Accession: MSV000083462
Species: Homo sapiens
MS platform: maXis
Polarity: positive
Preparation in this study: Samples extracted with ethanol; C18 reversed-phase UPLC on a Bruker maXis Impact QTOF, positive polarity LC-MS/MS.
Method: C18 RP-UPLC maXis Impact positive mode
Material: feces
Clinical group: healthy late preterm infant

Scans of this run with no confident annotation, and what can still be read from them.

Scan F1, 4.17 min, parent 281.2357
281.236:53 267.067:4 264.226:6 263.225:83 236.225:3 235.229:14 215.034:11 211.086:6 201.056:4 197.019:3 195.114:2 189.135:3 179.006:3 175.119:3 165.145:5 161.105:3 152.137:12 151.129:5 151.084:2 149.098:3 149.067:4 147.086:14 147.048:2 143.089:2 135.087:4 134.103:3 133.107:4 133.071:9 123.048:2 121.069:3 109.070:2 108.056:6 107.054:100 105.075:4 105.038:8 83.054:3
Neutral losses: H2O to 263.225, CH2O2 to 235.229.

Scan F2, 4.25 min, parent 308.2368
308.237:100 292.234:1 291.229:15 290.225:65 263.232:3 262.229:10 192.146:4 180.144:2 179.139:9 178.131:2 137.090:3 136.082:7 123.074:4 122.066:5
Neutral losses: H2O to 290.225, CH2O2 to 262.229. Candidate ion formulas, none certain: C17H30N3O2+ 0.15.

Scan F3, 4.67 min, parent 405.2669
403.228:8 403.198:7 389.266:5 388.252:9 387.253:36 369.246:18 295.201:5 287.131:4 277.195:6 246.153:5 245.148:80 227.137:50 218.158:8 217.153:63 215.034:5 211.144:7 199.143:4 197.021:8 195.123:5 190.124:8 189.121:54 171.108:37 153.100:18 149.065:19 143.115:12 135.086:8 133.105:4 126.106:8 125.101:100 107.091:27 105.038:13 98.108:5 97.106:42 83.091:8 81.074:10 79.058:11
Tentative composition C24H37O5+. This scan alone may not settle the call. Much of the strong signal is not assigned to this ion.

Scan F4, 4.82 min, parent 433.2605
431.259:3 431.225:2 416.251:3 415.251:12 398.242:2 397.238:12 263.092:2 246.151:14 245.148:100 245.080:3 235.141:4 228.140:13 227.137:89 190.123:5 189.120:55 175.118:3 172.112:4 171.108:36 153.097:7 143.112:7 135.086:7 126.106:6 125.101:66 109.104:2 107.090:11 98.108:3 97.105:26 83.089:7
Neutral losses: H2O to 415.251, 2 H2O to 397.238.

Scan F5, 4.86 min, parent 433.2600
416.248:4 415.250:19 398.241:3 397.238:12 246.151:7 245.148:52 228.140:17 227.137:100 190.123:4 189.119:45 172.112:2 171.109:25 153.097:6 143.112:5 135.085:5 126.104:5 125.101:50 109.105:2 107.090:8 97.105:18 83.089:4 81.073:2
Neutral losses: H2O to 415.250, 2 H2O to 397.238.

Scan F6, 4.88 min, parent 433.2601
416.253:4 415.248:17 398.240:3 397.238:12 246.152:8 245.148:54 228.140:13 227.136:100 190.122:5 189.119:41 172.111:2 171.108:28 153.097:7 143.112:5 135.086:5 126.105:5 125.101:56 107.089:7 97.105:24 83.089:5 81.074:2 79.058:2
Neutral losses: H2O to 415.248, 2 H2O to 397.238.

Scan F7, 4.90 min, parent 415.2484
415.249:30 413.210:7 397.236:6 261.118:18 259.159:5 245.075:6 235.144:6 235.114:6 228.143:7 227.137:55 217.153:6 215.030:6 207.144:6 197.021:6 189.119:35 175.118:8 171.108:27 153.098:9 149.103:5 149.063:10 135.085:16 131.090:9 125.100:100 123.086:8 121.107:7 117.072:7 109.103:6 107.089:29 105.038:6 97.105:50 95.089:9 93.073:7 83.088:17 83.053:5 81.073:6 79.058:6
Tentative composition C23H36NaO5+. This ion alone may not settle the call. Much of the strong signal is not assigned to this ion.

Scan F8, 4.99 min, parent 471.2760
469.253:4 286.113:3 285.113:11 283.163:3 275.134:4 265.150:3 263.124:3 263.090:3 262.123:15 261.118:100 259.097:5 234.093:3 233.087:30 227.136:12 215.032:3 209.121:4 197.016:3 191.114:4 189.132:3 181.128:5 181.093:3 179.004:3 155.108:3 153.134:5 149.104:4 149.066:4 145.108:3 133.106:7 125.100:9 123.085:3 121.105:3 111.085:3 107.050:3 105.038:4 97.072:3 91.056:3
Tentative composition C26H40NaO6+. This ion alone may not settle the call. Much of the strong signal is not assigned to this ion.

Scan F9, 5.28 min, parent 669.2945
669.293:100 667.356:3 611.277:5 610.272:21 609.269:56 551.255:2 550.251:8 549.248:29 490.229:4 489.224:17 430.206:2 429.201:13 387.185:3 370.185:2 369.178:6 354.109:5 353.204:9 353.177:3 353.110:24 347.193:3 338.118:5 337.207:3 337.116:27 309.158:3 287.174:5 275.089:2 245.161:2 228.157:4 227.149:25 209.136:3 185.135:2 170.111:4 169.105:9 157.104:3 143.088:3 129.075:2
Neutral losses: C2H4O2 to 609.269, C6H12O6 to 489.224.

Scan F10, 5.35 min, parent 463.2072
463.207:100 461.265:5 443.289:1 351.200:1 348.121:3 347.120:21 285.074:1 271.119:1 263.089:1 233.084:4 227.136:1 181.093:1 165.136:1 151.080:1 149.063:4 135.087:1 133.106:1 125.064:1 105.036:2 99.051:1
Not annotated.

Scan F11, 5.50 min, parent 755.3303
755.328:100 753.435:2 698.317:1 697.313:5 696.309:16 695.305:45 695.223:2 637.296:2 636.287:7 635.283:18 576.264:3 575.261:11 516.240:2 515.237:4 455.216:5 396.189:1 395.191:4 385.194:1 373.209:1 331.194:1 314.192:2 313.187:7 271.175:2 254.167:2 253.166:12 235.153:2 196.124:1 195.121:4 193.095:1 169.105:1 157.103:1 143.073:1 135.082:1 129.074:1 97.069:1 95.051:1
Neutral losses: C2H4O2 to 695.305, C6H12O6 to 575.261.

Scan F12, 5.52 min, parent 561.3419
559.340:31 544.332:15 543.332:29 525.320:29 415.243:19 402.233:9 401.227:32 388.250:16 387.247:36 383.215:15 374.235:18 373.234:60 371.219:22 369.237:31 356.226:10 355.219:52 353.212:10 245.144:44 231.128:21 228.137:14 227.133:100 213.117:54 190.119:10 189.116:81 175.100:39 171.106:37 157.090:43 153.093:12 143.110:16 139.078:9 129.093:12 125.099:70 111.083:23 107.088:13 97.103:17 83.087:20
Neutral losses: H2O to 543.332, 2 H2O to 525.320. By mass alone: 129.093 C7H13O2+.

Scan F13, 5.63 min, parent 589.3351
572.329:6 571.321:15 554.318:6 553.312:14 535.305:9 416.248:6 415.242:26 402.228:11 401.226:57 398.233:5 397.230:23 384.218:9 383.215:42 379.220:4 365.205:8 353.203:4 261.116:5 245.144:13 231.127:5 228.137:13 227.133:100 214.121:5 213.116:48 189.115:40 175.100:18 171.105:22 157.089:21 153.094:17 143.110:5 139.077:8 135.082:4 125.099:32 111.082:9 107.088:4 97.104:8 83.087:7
Neutral losses: H2O to 571.321, 2 H2O to 553.312. By mass alone: 111.082 C7H11O+, 83.087 C6H11+.

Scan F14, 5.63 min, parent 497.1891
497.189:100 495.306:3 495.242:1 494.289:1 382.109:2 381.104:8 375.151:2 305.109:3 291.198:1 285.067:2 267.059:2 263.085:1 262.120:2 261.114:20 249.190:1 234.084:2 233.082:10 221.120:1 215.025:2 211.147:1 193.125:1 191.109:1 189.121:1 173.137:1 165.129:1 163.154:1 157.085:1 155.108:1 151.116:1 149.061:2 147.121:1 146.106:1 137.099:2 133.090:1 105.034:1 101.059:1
By mass alone: 163.154 C6H19N4O+, 155.108 C9H15O2+.

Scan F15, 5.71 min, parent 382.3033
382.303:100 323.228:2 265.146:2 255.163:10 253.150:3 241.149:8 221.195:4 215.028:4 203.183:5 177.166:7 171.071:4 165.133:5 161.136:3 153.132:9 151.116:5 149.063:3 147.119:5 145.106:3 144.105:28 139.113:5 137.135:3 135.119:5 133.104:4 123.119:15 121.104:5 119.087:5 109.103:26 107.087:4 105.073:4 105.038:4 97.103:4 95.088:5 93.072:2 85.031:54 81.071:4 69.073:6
By mass alone: 139.113 C9H15O+, 107.087 C8H11+, 97.103 C7H13+, 81.071 C6H9+.

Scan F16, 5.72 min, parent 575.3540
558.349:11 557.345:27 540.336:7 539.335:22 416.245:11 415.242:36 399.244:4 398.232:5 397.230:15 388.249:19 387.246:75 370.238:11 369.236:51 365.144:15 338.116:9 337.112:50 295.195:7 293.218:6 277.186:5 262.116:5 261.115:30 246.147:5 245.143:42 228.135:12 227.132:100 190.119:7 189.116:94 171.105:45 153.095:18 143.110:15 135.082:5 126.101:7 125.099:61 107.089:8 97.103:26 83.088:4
Neutral losses: H2O to 557.345, 2 H2O to 539.335. Candidate ion formulas, none certain: C28H51N2O10+ 0.51. Top candidate: [M+H]+ of C28H50N2O10. Under C28H51N2O10+: peaks explained: 557.345 C28H49N2O9+, 539.335 C28H47N2O8+, 415.242 C20H35N2O7+, 387.246 C19H35N2O6+, 369.236 C19H33N2O5+, 365.144 C15H25O10+, 337.112 C13H21O10+, 135.082 C9H11O+.
